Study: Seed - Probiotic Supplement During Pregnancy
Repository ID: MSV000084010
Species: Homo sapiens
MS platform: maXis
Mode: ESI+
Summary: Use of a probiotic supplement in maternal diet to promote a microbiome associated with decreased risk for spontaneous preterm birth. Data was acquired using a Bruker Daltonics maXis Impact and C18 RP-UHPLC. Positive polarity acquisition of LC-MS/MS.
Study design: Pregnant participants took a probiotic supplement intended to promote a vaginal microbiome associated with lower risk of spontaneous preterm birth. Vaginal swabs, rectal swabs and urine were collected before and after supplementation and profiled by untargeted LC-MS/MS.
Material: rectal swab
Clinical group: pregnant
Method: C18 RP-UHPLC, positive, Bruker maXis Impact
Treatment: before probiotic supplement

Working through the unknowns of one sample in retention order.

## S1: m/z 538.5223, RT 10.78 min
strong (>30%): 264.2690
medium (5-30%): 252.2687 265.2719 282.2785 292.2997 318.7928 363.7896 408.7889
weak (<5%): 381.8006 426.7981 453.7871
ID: Best ion formula, uncertain: C34H68NO3+. This scan alone may not settle the call.

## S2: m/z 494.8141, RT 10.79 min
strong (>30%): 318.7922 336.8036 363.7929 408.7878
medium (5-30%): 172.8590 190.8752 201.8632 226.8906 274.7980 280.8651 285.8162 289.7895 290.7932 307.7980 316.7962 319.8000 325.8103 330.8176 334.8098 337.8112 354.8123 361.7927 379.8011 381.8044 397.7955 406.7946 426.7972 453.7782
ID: Likely inorganic or metal-containing ion. Estimated probability 0.80.

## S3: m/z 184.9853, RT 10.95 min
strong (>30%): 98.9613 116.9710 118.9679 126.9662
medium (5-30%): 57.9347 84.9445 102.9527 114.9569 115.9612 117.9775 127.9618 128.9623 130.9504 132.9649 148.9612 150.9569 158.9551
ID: Likely inorganic or metal-containing ion. Estimated probability 0.80.

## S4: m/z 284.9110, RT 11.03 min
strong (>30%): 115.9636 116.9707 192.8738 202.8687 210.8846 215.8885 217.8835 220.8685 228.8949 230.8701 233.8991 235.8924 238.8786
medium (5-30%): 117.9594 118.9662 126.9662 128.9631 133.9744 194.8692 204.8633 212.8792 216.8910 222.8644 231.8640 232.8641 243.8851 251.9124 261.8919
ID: Likely inorganic or metal-containing ion. Estimated probability 0.80.

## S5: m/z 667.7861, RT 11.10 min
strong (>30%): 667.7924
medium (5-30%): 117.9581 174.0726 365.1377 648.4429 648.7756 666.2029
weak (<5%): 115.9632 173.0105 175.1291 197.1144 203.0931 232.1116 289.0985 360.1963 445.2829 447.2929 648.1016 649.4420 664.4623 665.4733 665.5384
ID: Likely inorganic or metal-containing ion. This scan alone may not settle the call. Estimated probability 0.72.

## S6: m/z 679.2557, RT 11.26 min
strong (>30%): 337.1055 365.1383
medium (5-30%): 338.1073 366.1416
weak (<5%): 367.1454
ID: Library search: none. Formula candidates: C33H43O15+ 0.39.

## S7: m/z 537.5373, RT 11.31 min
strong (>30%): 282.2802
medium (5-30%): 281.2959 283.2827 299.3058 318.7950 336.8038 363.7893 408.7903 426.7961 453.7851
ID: The ion is C34H69N2O2+.

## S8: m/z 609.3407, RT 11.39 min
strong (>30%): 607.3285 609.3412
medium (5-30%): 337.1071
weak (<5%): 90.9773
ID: Best ion formula, uncertain: C34H50NaO8+. This scan alone may not settle the call.

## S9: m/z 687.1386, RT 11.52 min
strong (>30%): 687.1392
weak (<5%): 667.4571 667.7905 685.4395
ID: Likely inorganic or metal-containing ion. This scan alone may not settle the call. Estimated probability 0.76.

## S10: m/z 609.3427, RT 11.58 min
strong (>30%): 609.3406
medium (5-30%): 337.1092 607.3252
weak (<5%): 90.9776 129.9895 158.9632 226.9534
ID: Best ion formula, uncertain: C34H50NaO8+. This scan alone may not settle the call.

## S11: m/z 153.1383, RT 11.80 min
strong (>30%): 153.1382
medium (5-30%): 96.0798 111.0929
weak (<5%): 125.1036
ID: The ion is C9H17N2+. Class: Azepanes. This scan alone may not settle the call. Estimated probability 0.98.
Fragment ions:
96.0798 = C6H10N+ (C3H7N lost)
153.1382 = C9H17N2+ precursor

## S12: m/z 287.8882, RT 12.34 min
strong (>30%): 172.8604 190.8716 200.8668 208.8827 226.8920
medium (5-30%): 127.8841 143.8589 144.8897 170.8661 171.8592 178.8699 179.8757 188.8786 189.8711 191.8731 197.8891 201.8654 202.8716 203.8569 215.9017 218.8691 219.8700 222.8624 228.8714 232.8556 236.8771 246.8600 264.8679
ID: Likely inorganic or metal-containing ion. Estimated probability 0.80.

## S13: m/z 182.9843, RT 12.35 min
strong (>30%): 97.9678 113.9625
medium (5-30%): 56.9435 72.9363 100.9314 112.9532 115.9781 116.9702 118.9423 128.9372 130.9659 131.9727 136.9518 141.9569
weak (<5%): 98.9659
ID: Likely inorganic or metal-containing ion. Estimated probability 0.80.
